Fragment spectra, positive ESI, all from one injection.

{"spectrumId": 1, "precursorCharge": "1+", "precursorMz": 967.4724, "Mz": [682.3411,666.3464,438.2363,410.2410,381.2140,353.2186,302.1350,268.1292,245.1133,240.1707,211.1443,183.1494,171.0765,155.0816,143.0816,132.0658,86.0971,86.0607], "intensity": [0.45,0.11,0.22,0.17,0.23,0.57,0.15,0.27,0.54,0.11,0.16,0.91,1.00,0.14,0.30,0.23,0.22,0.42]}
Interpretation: By mass alone: 171.0765 C7H11N2O3+, 143.0816 C6H11N2O2+, 86.0607 C4H8NO+. Formula: undetermined. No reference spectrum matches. Retention time: 3.1 min.

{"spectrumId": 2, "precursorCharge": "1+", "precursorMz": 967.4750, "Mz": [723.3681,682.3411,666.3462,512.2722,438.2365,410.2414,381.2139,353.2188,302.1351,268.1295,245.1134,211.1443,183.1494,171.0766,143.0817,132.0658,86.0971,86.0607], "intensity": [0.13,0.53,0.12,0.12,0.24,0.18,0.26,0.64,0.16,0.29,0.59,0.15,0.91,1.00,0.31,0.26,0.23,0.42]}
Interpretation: By mass alone: 171.0766 C7H11N2O3+, 143.0817 C6H11N2O2+, 86.0607 C4H8NO+. Formula: undetermined. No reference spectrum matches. Retention time: 3.1 min.

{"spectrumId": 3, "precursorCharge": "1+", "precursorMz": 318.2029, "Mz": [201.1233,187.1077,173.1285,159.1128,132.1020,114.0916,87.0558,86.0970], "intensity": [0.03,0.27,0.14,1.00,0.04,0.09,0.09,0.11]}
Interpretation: C14H28N3O5+; most likely C14H27N3O5 as [M+H]+. No structure assigned. Class: Carboxylic acids and derivatives. Retention time: 2.9 min.
Ranked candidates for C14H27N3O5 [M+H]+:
  Ser-Val-Leu, CC(C)CC(NC(=O)C(NC(=O)C(N)CO)C(C)C)C(=O)O (25%)
  Ser-Val-Ile, CCC(C)C(NC(=O)C(NC(=O)C(N)CO)C(C)C)C(=O)O (12%)
  none of these (63%)

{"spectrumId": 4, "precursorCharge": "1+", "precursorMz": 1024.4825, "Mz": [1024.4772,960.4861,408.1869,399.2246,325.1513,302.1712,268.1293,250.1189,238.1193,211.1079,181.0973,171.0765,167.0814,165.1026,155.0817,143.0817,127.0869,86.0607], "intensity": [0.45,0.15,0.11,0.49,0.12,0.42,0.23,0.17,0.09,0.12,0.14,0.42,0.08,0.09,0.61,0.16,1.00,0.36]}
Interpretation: By mass alone: 171.0765 C7H11N2O3+, 155.0817 C7H11N2O2+, 127.0869 C6H11N2O+. Formula: undetermined. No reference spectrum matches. Retention time: 2.9 min.

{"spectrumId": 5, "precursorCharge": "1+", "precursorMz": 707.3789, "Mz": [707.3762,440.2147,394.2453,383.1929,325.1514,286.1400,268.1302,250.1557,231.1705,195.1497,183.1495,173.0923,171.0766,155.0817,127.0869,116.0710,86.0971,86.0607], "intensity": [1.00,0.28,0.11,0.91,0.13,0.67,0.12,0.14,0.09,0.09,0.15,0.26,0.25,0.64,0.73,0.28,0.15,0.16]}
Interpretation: By mass alone: 155.0817 C7H11N2O2+, 127.0869 C6H11N2O+, 116.0710 C5H10NO2+. Formula: undetermined. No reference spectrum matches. Retention time: 2.7 min.

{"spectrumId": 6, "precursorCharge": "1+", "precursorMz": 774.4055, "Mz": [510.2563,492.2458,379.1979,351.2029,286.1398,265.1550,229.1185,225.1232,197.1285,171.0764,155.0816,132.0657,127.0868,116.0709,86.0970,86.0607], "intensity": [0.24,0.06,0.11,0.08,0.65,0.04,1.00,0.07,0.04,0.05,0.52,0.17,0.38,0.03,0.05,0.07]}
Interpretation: By mass alone: 155.0816 C7H11N2O2+, 132.0657 C5H10NO3+, 127.0868 C6H11N2O+. Formula: undetermined. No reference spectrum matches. Retention time: 3.1 min.

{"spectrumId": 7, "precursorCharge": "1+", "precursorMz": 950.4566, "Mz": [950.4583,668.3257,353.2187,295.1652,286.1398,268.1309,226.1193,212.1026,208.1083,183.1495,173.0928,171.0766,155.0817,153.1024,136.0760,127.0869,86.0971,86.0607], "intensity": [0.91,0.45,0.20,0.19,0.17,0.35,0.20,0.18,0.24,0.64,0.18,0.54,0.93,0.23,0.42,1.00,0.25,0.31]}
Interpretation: By mass alone: 171.0766 C7H11N2O3+, 155.0817 C7H11N2O2+, 127.0869 C6H11N2O+. Formula: undetermined. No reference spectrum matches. Retention time: 2.7 min.

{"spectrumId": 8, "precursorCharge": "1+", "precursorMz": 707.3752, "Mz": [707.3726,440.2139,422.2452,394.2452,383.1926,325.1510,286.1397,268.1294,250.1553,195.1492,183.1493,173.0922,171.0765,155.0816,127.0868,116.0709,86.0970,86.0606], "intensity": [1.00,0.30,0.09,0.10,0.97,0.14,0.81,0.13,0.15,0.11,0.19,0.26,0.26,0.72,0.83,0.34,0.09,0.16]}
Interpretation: Tentative composition C32H51N8O10+. Retention time: 2.6 min.

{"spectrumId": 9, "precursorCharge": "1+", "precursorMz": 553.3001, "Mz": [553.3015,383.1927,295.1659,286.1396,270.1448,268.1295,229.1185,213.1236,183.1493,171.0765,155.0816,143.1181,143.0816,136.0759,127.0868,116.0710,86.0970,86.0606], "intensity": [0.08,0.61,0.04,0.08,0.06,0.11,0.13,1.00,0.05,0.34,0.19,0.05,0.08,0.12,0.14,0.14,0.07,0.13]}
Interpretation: C25H41N6O8+; most likely C25H40N6O8 as [M+H]+. No structure assigned. This scan alone may not settle the call. Retention time: 2.7 min.

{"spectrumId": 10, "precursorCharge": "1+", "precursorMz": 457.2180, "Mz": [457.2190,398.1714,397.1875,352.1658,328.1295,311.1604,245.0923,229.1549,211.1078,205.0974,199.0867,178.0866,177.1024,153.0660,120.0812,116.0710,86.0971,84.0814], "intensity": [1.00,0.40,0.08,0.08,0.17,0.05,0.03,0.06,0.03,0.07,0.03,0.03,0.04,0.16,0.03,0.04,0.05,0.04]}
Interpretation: Precursor loses C6H10O4 to 311.1604. By mass alone: 153.0660 C7H9N2O2+, 116.0710 C5H10NO2+, 86.0971 C5H12N+. Formula: undetermined. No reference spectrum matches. Retention time: 3.1 min.

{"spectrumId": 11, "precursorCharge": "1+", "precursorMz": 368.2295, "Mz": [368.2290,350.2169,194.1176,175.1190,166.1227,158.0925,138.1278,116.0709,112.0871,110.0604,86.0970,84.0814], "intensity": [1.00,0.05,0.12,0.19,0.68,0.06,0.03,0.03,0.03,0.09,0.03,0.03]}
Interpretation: By mass alone: 166.1227 C10H16NO+, 158.0925 C6H12N3O2+, 110.0604 C6H8NO+. Candidate ion formulas, none certain: C17H30N5O4+ 0.71; C16H34NO8+ 0.28. If right, neutral C17H29N5O4, [M+H]+. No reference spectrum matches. Retention time: 2.9 min.

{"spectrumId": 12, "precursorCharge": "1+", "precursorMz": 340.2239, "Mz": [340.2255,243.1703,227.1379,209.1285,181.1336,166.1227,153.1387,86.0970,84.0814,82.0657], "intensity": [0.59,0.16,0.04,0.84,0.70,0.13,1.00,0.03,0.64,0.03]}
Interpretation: By mass alone: 166.1227 C10H16NO+, 153.1387 C9H17N2+, 84.0814 C5H10N+. Candidate ion formulas, none certain: C17H30N3O4+ 0.88. If right, neutral C17H29N3O4, [M+H]+. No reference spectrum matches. Retention time: 2.8 min.

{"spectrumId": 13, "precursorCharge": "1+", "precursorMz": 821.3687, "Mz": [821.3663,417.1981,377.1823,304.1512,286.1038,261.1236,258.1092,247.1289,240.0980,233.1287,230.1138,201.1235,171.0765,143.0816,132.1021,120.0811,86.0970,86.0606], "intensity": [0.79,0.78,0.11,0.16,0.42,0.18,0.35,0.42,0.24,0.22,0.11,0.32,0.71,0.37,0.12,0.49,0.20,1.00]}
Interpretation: By mass alone: 171.0765 C7H11N2O3+, 120.0811 C8H10N+, 86.0606 C4H8NO+. Formula: undetermined. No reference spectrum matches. Retention time: 2.9 min.

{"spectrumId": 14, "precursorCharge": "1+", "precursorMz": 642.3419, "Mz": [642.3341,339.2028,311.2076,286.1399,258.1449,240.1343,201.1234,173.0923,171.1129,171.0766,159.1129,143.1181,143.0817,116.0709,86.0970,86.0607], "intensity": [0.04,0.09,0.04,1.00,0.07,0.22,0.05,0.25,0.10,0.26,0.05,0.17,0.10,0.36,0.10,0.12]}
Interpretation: By mass alone: 173.0923 C7H13N2O3+, 171.0766 C7H11N2O3+, 116.0709 C5H10NO2+. Formula: undetermined. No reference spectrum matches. Retention time: 2.7 min.

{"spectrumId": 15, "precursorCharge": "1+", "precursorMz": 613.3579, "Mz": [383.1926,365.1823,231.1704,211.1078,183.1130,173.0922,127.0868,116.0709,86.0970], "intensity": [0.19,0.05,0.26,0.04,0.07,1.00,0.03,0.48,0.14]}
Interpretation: Tentative composition C28H49N6O9+. Retention time: 2.7 min.

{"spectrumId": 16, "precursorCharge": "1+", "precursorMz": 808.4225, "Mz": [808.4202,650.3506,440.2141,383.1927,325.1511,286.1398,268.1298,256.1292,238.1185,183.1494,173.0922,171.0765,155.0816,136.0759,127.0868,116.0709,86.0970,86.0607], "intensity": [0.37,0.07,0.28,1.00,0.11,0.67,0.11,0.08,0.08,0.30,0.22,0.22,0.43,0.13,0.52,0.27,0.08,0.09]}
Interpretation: By mass alone: 155.0816 C7H11N2O2+, 127.0868 C6H11N2O+, 116.0709 C5H10NO2+. Formula: undetermined. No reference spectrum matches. Retention time: 2.7 min.

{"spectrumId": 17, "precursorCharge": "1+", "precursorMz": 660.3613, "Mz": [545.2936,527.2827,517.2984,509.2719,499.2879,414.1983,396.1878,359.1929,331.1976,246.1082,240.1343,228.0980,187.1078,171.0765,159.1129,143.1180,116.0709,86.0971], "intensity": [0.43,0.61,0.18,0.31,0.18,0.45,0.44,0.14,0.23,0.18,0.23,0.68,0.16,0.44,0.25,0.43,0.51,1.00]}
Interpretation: By mass alone: 171.0765 C7H11N2O3+, 116.0709 C5H10NO2+, 86.0971 C5H12N+. Formula: undetermined. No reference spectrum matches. Retention time: 2.8 min.

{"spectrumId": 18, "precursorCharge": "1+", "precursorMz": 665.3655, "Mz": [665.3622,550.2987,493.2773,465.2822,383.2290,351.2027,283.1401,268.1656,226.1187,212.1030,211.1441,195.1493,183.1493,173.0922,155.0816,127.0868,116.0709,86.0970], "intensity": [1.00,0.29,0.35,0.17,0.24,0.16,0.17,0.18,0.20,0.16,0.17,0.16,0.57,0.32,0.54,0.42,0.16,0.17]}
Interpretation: C30H49N8O9+; most likely C30H48N8O9 as [M+H]+. No structure assigned. Retention time: 2.8 min.

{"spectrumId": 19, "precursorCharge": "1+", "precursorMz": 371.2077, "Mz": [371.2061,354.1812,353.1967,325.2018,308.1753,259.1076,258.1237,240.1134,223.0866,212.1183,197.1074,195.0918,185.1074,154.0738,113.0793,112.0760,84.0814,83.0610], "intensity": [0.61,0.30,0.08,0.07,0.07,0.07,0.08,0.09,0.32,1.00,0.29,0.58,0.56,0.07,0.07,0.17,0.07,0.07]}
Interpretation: Precursor loses NH3 to 354.1812. C20H27N4O3+; most likely C20H26N4O3 as [M+H]+. No structure assigned. Class: Carboxylic acids and derivatives. This scan alone may not settle the call. Retention time: 3.2 min.

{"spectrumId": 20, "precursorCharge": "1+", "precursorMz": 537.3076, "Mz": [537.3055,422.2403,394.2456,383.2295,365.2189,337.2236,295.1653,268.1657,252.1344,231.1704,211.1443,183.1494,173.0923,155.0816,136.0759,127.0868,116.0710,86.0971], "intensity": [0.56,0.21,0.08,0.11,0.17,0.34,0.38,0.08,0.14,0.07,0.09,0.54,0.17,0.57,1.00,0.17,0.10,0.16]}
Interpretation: By mass alone: 155.0816 C7H11N2O2+, 136.0759 C8H10NO+, 127.0868 C6H11N2O+. Candidate ion formulas, none certain: C30H41N4O5+ 0.27. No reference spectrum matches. Retention time: 2.7 min.

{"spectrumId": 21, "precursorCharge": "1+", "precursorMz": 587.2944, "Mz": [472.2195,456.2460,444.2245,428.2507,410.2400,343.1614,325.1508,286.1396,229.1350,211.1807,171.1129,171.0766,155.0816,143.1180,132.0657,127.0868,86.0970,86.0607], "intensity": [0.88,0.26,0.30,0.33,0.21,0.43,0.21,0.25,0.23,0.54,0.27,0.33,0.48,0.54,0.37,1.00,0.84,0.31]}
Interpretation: By mass alone: 143.1180 C7H15N2O+, 127.0868 C6H11N2O+, 86.0970 C5H12N+. Formula: undetermined. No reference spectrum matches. Retention time: 3.0 min.

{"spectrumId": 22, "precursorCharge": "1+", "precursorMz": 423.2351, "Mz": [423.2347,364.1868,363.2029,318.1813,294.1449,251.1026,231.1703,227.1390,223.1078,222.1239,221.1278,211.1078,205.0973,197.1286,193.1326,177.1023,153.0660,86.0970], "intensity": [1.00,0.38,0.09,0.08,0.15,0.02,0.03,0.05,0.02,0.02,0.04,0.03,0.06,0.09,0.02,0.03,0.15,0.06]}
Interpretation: By mass alone: 153.0660 C7H9N2O2+, 86.0970 C5H12N+. Candidate ion formulas, none certain: C19H31N6O5+ 0.58. If right, neutral C19H30N6O5, [M+H]+. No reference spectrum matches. Retention time: 2.8 min.

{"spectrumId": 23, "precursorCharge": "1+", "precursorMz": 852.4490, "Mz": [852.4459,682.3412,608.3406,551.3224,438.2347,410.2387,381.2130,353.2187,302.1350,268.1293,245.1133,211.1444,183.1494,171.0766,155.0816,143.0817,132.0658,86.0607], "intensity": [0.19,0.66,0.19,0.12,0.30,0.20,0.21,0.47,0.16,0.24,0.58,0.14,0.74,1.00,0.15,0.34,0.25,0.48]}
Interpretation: C38H62N9O13+; most likely C38H61N9O13 as [M+H]+. No structure assigned. Retention time: 2.9 min.

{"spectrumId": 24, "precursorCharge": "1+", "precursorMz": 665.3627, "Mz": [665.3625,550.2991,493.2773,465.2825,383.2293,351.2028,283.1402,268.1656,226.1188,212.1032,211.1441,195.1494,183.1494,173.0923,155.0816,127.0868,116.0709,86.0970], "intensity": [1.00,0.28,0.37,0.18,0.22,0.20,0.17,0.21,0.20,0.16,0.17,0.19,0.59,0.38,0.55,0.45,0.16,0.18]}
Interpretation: C30H49N8O9+; most likely C30H48N8O9 as [M+H]+. No structure assigned. Retention time: 2.8 min.

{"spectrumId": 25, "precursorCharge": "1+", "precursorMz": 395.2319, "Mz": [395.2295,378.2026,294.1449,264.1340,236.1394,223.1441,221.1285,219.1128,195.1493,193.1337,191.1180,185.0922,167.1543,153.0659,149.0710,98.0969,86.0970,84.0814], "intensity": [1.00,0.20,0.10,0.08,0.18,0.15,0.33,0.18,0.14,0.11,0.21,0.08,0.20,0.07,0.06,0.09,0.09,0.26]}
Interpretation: By mass alone: 167.1543 C10H19N2+, 86.0970 C5H12N+, 84.0814 C5H10N+. Candidate ion formulas, none certain: C24H31N2O3+ 0.63; C22H32N2NaO3+ 0.11. If right, neutral C24H30N2O3, [M+H]+. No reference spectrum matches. Retention time: 2.6 min.

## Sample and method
Species: Alteromonas
MS platform: Q Exactive
Run details: extract: PPL SPE, not acidified; method: native ESI with post-column iron addition; medium: iron-supplemented medium; genotype: wild type
Project: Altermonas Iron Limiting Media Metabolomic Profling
